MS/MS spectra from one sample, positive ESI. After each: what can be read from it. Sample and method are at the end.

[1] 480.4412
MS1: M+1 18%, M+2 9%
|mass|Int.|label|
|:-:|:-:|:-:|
|76.905|13||
|87.862|16||
|125.073|15||
|165.164|15|C12H21+|
|168.139|21|C10H18NO+|
|245.227|26|C18H29+|
|253.788|19||
|263.237|45|C18H31O+|
|280.264|63|C18H34NO+|
|298.275|36||
|367.707|17||
|450.773|16||
|456.505|16||
|480.441|100|precursor|
Call: Tentative composition C30H58NO3+. Confidence 0.81. tR 5.8 min. Energy setting: 23.

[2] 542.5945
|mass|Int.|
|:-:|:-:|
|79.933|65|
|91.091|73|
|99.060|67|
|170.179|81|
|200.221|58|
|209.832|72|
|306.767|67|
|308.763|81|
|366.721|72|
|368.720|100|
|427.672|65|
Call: Reads as inorganic or metal-containing ion. Confidence 0.65. tR 1.4 min. Energy setting: 23.

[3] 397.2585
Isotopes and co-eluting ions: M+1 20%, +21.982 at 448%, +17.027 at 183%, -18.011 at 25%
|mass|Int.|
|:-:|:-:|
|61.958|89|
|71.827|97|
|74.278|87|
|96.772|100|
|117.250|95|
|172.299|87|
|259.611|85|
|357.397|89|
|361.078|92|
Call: Tentative composition C22H37O6+. Some main peaks are unassigned, so the spectrum may be mixed. tR 3.4 min. Energy setting: 23.

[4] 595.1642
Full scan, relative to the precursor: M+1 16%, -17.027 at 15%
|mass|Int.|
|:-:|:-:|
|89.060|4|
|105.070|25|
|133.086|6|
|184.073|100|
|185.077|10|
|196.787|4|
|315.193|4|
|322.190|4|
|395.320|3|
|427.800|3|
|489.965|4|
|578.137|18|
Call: Precursor loses NH3 to 578.137. Tentative formulas, best first: C26H28N4NaO11+ 0.09. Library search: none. tR 4.5 min. Energy setting: 23.

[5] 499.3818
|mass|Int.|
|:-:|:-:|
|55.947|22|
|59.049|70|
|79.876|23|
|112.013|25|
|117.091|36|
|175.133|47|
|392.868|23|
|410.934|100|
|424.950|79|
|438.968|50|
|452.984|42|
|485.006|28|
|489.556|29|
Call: No confident formula. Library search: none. tR 2.0 min. Energy setting: 23.

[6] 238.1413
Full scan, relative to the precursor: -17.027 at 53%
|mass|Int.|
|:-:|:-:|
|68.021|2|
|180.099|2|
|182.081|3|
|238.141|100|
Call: Tentative composition C11H21NNaO3+. tR 1.7 min. Energy setting: 23.

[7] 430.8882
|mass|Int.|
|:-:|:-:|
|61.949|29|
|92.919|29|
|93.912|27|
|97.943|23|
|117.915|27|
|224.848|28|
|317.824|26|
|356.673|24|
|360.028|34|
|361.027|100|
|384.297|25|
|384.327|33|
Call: Reads as inorganic or metal-containing ion. Confidence 0.65. tR 0.6 min. Energy setting: 23.

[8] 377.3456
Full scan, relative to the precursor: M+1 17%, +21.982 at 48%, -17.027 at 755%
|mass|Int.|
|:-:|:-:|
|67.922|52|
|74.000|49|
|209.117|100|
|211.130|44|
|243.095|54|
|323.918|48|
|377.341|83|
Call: Tentative composition C21H46NO4+. What was isolated is the M+1 isotope of that ion. tR 5.7 min. Energy setting: 23.

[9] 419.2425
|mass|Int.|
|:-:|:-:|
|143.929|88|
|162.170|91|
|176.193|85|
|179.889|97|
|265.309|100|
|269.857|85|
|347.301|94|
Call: Tentative composition C24H35O6+. Another ion of the same compound would help confirm this. Some main peaks are unassigned, so the spectrum may be mixed. The spectrum may be mixed. tR 0.9 min. Energy setting: 23.

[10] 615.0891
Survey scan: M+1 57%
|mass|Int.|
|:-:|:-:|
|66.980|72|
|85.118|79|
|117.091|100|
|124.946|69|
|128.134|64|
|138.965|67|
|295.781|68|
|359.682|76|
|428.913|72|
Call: Tentative composition C30H24KO12+. Another ion of the same compound would help confirm this. Some main peaks are unassigned, so the spectrum may be mixed. tR 2.2 min. Energy setting: 23.

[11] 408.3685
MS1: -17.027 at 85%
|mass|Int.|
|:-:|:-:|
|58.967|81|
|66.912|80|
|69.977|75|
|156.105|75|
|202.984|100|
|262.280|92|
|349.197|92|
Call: Tentative composition C22H50NO5+. Another ion of the same compound would help confirm this. Some main peaks are unassigned, so the spectrum may be mixed. tR 5.2 min. Energy setting: 23.

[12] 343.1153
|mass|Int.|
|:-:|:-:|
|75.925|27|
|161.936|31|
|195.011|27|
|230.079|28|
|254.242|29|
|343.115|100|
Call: Tentative composition C17H20NaO6+. tR 1.9 min. Energy setting: 23.

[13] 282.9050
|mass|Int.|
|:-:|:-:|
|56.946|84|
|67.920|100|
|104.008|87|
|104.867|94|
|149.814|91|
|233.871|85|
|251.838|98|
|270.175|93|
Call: Reads as inorganic or metal-containing ion. Confidence 0.65. The spectrum may be mixed. tR 3.8 min. Energy setting: 23.

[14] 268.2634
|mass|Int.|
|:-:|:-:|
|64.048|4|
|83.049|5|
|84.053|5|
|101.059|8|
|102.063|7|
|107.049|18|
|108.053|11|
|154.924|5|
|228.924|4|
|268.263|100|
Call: Tentative composition C17H34NO+. tR 2.9 min. Energy setting: 23.

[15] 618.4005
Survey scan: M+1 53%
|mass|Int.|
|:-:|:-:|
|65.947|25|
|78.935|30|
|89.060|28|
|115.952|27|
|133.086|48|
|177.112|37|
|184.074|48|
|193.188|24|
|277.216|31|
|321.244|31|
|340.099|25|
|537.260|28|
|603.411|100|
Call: No confident formula. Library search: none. tR 3.8 min. Energy setting: 23.

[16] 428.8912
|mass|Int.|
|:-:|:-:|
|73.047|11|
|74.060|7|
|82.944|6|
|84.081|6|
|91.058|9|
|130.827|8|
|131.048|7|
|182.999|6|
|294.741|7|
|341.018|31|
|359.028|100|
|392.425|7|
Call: Reads as siloxane background ion. Confidence 0.95. The spectrum may be mixed. tR 1.2 min. Energy setting: 23.

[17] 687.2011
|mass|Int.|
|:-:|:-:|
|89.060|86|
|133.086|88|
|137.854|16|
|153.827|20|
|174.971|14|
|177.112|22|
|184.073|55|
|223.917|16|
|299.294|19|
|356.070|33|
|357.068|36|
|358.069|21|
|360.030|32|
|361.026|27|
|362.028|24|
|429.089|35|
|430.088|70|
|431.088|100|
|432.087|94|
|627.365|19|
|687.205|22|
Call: Tentative formulas, best first: C25H40N2O18P+ 0.11. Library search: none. The spectrum may be mixed. tR 5.2 min. Energy setting: 23.

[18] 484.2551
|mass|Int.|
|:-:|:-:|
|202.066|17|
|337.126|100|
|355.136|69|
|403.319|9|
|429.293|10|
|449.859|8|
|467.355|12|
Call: Tentative composition C25H34N5O5+. The spectrum may be mixed. tR 2.8 min. Energy setting: 23.

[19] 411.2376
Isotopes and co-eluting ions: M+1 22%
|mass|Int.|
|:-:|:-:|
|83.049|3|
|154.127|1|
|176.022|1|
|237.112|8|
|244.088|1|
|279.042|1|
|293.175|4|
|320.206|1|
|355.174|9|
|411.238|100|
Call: Precursor loses C4H8 to 355.174. Tentative formulas, best first: C22H35O7+ 0.76. Top candidate: [M+H]+ of C22H34O7. Under C22H35O7+: fragments: 355.174 C18H27O7+, 293.175 C17H25O4+, 237.112 C13H17O4+, 83.049 C5H7O+. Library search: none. tR 6.0 min. Energy setting: 23.

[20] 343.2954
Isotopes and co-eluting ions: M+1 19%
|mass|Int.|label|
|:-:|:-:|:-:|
|240.232|100|C15H30NO+ (C4H9NO2 lost)|
|343.296|5|precursor|
Call: Composition C19H39N2O3+; not identified further. A better scan would help confirm this. Confidence 0.98. tR 2.1 min. Energy setting: 23.

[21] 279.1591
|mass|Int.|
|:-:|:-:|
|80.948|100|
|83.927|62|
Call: Tentative composition C16H23O4+. A better scan would help confirm this. tR 0.9 min. Energy setting: 23.

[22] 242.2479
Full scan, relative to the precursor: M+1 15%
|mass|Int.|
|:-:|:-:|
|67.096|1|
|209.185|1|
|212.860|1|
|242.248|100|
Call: Tentative composition C15H32NO+. tR 4.9 min. Energy setting: 23.

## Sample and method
Sample origin: Homo sapiens
Mass spectrometer: Thermo Orbitrap Exploris 240
Study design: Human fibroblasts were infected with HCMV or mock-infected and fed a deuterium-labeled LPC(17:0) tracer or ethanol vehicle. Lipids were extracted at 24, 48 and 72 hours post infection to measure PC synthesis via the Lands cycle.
Run details: time: 24 hours post infection; material: cultured fibroblast cells; strain: HFF-hTERT fibroblasts; treatment: HCMV infection (TB40/E-GFP)
Dataset: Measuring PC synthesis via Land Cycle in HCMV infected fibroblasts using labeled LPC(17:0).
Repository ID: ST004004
